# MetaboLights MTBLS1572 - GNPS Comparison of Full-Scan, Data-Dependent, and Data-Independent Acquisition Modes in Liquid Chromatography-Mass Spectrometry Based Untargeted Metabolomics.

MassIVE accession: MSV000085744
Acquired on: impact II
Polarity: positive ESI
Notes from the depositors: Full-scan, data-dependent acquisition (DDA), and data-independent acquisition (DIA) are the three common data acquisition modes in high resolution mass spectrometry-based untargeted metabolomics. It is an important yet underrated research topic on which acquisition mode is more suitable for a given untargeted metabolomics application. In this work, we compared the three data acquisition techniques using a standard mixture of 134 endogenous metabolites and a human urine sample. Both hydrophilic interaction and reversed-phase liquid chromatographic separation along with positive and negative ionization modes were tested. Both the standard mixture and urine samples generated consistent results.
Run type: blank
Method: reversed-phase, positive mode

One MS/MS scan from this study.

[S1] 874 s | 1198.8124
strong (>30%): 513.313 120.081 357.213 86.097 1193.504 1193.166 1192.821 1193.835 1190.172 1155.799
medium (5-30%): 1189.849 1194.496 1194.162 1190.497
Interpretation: Mass differences fit HNCO to 1155.799.
